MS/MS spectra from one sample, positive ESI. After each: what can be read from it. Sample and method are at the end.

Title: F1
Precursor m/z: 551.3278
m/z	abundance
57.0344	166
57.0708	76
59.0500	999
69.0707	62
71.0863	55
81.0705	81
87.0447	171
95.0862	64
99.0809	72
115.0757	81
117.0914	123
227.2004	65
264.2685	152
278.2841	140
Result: Fragments with one fitting formula: 117.0914 C6H13O2+, 115.0757 C6H11O2+, 99.0809 C6H11O+, 95.0862 C7H11+, 87.0447 C4H7O2+, 81.0705 C6H9+, 71.0863 C5H11+, 69.0707 C5H9+, 59.0500 C3H7O+, 57.0708 C4H9+, 57.0344 C3H5O+. Elutes at 55.5 min.

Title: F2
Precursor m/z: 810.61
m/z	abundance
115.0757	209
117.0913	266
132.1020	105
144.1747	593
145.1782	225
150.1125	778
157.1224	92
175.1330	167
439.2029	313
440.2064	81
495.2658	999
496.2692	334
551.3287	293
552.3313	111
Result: Fragments with one fitting formula: 117.0913 C6H13O2+, 115.0757 C6H11O2+. Elutes at 55.5 min.

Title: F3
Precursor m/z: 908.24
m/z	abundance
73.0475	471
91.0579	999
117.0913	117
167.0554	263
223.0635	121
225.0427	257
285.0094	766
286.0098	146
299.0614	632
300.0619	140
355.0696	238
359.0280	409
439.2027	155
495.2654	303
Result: Likely siloxane background ion. (p = 0.95). Elutes at 55.5 min.

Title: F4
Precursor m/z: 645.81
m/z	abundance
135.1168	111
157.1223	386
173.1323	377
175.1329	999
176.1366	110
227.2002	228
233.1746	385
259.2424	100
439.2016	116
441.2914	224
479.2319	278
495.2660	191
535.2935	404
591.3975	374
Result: No confident match or formula. Elutes at 55.5 min.

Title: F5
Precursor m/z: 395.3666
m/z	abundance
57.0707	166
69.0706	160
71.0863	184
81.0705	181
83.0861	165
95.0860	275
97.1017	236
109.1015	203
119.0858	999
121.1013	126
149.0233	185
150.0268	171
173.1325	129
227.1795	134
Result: Fragments with one fitting formula: 121.1013 C9H13+, 119.0858 C9H11+, 109.1015 C8H13+, 97.1017 C7H13+, 95.0860 C7H11+, 83.0861 C6H11+, 81.0705 C6H9+, 71.0863 C5H11+, 69.0706 C5H9+, 57.0707 C4H9+. Elutes at 55.5 min.

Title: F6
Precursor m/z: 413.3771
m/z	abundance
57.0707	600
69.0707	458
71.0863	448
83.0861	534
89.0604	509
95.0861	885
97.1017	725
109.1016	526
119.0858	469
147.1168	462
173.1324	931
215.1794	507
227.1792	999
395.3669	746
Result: Fragments with one fitting formula: 119.0858 C9H11+, 109.1016 C8H13+, 97.1017 C7H13+, 95.0861 C7H11+, 89.0604 C4H9O2+, 83.0861 C6H11+, 71.0863 C5H11+, 69.0707 C5H9+, 57.0707 C4H9+. Elutes at 55.5 min.

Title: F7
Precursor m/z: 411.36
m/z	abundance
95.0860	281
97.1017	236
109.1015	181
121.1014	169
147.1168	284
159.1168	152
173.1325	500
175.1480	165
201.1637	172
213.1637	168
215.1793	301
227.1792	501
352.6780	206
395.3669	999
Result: Fragments with one fitting formula: 121.1014 C9H13+, 109.1015 C8H13+, 97.1017 C7H13+, 95.0860 C7H11+. Elutes at 55.5 min.

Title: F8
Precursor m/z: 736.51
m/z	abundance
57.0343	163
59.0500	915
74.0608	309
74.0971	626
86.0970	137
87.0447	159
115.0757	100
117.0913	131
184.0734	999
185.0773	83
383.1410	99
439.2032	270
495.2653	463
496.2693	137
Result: Fragments with one fitting formula: 117.0913 C6H13O2+, 115.0757 C6H11O2+, 87.0447 C4H7O2+, 86.0970 C5H12N+, 74.0971 C4H12N+, 74.0608 C3H8NO+, 59.0500 C3H7O+, 57.0343 C3H5O+. Elutes at 55.5 min.

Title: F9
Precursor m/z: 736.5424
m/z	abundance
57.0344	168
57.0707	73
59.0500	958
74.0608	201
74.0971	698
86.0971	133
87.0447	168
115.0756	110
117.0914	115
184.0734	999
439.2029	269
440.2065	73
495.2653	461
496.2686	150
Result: Fragments with one fitting formula: 117.0914 C6H13O2+, 115.0756 C6H11O2+, 87.0447 C4H7O2+, 86.0971 C5H12N+, 74.0971 C4H12N+, 74.0608 C3H8NO+, 59.0500 C3H7O+, 57.0707 C4H9+, 57.0344 C3H5O+. Elutes at 55.6 min.

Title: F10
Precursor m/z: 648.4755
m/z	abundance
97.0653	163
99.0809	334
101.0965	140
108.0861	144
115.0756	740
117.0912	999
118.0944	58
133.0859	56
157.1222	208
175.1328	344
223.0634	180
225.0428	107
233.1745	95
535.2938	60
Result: Fragments with one fitting formula: 117.0912 C6H13O2+, 115.0756 C6H11O2+, 101.0965 C6H13O+, 99.0809 C6H11O+, 97.0653 C6H9O+. Elutes at 55.6 min.

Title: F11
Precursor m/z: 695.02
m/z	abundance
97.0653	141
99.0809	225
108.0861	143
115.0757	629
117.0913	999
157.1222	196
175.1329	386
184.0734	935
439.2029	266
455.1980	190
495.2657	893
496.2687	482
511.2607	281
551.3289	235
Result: Fragments with one fitting formula: 117.0913 C6H13O2+, 115.0757 C6H11O2+, 99.0809 C6H11O+, 97.0653 C6H9O+. Elutes at 55.6 min.

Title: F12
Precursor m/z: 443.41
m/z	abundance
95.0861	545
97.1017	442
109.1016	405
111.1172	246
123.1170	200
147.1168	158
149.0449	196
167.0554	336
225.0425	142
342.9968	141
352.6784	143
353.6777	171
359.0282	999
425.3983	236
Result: Fragments with one fitting formula: 123.1170 C9H15+, 111.1172 C8H15+, 109.1016 C8H13+, 97.1017 C7H13+, 95.0861 C7H11+. Elutes at 55.6 min.

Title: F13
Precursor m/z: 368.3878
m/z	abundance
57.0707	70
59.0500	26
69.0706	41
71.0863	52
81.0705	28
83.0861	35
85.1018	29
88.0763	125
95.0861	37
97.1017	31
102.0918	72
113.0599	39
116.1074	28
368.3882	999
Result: Fragments with one fitting formula: 116.1074 C6H14NO+, 113.0599 C6H9O2+, 102.0918 C5H12NO+, 97.1017 C7H13+, 95.0861 C7H11+, 88.0763 C4H10NO+, 85.1018 C6H13+, 83.0861 C6H11+, 81.0705 C6H9+, 71.0863 C5H11+, 69.0706 C5H9+, 59.0500 C3H7O+, 57.0707 C4H9+. Elutes at 55.6 min.

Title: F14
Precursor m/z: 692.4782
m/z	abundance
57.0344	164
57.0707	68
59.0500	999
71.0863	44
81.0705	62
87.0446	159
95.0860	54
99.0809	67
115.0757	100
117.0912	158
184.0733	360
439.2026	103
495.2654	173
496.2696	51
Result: Fragments with one fitting formula: 117.0912 C6H13O2+, 115.0757 C6H11O2+, 99.0809 C6H11O+, 95.0860 C7H11+, 87.0446 C4H7O2+, 81.0705 C6H9+, 59.0500 C3H7O+, 57.0707 C4H9+, 57.0344 C3H5O+. Elutes at 55.6 min.

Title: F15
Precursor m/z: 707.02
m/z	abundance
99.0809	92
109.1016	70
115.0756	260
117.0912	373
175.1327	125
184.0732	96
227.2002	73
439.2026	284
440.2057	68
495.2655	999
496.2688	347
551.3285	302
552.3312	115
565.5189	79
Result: Fragments with one fitting formula: 117.0912 C6H13O2+, 115.0756 C6H11O2+, 109.1016 C8H13+, 99.0809 C6H11O+. Elutes at 55.6 min.

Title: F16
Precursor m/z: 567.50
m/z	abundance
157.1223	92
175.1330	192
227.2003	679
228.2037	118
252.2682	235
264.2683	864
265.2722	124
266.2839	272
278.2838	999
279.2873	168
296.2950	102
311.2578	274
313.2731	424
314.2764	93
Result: Unassigned. Elutes at 55.7 min.

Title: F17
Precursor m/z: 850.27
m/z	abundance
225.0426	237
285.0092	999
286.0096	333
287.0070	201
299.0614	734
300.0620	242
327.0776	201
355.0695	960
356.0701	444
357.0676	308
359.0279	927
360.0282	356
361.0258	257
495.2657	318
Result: Likely siloxane background ion. (p = 0.95). Elutes at 55.7 min.

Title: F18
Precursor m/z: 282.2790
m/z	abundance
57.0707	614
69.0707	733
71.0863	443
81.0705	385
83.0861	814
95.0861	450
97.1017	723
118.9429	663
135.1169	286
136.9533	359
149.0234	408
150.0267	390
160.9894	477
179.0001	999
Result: Fragments with one fitting formula: 97.1017 C7H13+, 95.0861 C7H11+, 83.0861 C6H11+, 81.0705 C6H9+, 71.0863 C5H11+, 69.0707 C5H9+, 57.0707 C4H9+. Elutes at 55.8 min.

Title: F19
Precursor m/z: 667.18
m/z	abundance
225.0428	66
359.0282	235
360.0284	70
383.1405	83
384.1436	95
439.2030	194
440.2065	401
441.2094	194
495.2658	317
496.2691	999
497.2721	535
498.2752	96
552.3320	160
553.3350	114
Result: Likely siloxane background ion. A better scan would help confirm this. (p = 0.93). Elutes at 55.9 min.

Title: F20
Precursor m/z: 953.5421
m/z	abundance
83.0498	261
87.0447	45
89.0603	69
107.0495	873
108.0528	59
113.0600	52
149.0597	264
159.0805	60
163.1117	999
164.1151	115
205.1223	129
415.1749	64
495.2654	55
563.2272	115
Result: Fragments with one fitting formula: 113.0600 C6H9O2+, 107.0495 C7H7O+, 89.0603 C4H9O2+, 83.0498 C5H7O+. Elutes at 55.9 min.

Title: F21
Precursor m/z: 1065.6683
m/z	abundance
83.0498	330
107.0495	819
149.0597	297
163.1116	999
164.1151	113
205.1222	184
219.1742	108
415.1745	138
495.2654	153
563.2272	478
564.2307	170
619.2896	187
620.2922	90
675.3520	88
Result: Fragments with one fitting formula: 107.0495 C7H7O+, 83.0498 C5H7O+. Elutes at 55.9 min.

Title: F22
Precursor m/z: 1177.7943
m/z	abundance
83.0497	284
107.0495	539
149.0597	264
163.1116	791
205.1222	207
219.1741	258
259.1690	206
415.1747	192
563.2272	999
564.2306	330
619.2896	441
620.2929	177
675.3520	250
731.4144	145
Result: Fragments with one fitting formula: 107.0495 C7H7O+, 83.0497 C5H7O+. Elutes at 55.9 min.

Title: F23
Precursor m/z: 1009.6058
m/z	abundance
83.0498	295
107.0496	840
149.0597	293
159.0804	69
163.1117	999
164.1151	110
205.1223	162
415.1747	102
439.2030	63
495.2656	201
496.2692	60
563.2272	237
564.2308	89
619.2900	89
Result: Fragments with one fitting formula: 107.0496 C7H7O+, 83.0498 C5H7O+. Elutes at 55.9 min.

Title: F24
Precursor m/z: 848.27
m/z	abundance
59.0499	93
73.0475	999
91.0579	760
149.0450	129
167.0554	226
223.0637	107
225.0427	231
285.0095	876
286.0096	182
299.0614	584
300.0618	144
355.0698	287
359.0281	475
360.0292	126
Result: Likely siloxane background ion. (p = 0.95). Elutes at 55.9 min.

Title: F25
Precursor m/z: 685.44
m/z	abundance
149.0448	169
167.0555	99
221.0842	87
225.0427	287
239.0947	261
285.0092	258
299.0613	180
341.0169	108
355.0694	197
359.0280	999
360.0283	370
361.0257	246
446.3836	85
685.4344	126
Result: Likely siloxane background ion. (p = 0.95). Elutes at 56.0 min.

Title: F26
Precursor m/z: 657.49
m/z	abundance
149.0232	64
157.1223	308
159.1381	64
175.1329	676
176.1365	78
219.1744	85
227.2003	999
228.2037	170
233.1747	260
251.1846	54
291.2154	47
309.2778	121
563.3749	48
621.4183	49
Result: Not annotated. Elutes at 56.0 min.

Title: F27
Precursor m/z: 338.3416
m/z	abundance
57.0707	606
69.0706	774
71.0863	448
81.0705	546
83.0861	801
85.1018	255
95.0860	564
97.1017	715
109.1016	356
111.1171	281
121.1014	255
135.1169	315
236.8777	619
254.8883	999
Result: Fragments with one fitting formula: 121.1014 C9H13+, 111.1171 C8H15+, 109.1016 C8H13+, 97.1017 C7H13+, 95.0860 C7H11+, 85.1018 C6H13+, 83.0861 C6H11+, 81.0705 C6H9+, 71.0863 C5H11+, 69.0706 C5H9+, 57.0707 C4H9+. Elutes at 56.0 min.

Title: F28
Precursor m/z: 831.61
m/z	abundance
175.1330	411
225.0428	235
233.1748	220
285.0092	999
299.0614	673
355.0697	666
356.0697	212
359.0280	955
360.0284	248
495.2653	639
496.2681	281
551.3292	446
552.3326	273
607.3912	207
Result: Likely siloxane background ion. (p = 0.95). Elutes at 56.0 min.

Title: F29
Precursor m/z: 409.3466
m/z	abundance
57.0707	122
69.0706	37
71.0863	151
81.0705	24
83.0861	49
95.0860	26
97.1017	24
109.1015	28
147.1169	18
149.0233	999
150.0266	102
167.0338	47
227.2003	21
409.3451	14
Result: Fragments with one fitting formula: 71.0863 C5H11+, 57.0707 C4H9+. Elutes at 56.0 min.

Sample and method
Species: Theonella swinhoei
Instrument: Q Exactive
Preparation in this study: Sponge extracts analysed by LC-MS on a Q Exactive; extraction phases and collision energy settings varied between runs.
Study: Theonella swinhoei (white chemotype)
